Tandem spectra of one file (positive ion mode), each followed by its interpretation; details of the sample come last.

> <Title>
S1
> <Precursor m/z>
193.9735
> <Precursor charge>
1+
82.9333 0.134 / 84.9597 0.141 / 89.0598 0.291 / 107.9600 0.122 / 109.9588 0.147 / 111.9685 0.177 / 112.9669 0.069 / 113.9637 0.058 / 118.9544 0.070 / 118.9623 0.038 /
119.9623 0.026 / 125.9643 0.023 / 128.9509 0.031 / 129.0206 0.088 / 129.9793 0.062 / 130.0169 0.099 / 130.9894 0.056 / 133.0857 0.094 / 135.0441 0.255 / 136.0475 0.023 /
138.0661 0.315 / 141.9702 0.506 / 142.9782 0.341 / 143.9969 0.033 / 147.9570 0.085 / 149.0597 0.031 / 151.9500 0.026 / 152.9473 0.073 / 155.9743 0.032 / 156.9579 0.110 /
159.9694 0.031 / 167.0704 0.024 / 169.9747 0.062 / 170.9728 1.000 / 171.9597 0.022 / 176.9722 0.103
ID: Likely inorganic or metal-containing ion. Elutes at 631 s.

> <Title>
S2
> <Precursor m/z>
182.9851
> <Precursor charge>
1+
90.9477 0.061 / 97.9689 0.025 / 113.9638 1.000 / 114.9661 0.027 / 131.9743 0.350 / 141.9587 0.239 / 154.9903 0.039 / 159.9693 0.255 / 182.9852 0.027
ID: Likely inorganic or metal-containing ion. Elutes at 630 s.

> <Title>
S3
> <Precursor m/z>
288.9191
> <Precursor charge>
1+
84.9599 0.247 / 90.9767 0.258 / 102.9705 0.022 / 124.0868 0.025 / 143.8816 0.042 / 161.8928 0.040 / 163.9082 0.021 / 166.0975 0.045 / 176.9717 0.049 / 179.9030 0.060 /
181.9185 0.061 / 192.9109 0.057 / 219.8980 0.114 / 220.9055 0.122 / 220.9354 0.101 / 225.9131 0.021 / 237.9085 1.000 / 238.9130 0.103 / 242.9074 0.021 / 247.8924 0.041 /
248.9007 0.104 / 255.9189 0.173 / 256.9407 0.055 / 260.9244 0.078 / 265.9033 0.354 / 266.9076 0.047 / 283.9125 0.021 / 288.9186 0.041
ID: Likely inorganic or metal-containing ion. Elutes at 622 s.

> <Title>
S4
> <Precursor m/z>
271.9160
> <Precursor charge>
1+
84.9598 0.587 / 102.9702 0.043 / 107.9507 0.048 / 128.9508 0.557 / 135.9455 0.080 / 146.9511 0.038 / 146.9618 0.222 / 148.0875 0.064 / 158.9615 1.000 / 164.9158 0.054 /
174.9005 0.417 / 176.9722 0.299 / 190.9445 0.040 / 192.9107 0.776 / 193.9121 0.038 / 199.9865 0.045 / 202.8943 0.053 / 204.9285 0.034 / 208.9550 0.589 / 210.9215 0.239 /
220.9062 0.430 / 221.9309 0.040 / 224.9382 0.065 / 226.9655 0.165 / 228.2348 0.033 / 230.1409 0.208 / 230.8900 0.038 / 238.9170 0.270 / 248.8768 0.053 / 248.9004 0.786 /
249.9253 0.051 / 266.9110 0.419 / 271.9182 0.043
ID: Likely inorganic or metal-containing ion. Elutes at 619 s.

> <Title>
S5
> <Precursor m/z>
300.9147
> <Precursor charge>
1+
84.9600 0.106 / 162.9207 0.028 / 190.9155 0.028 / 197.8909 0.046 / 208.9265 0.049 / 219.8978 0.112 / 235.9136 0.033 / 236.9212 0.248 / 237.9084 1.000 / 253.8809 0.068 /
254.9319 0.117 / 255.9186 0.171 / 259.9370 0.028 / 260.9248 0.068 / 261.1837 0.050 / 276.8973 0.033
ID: Likely inorganic or metal-containing ion. Elutes at 618 s.

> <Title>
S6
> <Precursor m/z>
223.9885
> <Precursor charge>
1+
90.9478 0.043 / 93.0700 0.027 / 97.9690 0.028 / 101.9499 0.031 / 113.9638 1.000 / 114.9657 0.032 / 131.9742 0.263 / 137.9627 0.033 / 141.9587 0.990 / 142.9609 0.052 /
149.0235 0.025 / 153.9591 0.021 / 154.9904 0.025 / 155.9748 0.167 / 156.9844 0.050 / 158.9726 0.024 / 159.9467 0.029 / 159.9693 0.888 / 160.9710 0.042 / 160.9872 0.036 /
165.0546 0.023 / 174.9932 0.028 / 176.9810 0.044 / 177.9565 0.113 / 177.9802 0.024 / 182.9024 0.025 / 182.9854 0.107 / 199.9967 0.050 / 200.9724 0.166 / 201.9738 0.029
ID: Likely inorganic or metal-containing ion. Elutes at 628 s.

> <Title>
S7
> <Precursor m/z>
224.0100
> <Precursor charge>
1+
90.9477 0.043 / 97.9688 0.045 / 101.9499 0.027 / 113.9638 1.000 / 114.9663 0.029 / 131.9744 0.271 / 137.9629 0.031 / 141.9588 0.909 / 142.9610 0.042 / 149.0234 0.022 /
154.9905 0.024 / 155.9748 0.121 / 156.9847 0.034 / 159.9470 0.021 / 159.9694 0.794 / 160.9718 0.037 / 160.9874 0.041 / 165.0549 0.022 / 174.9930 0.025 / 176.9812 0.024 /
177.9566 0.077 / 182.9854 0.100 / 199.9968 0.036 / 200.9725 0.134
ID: Likely inorganic or metal-containing ion. Elutes at 625 s.

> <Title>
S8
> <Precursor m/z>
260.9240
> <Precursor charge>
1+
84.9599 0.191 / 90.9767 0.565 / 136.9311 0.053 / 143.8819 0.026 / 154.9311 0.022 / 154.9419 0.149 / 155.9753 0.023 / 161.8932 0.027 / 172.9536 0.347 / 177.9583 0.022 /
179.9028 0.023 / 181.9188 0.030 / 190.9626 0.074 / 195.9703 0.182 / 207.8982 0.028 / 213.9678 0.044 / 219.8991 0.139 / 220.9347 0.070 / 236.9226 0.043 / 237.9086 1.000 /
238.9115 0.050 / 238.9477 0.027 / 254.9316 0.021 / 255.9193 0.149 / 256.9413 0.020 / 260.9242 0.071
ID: Likely inorganic or metal-containing ion. Elutes at 624 s.

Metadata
Mass spectrometer: Q Exactive
Study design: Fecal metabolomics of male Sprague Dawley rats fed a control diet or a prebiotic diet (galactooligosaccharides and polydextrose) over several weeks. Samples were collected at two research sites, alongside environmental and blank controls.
Sample: run type: blank
Data set: ONR RatStudy
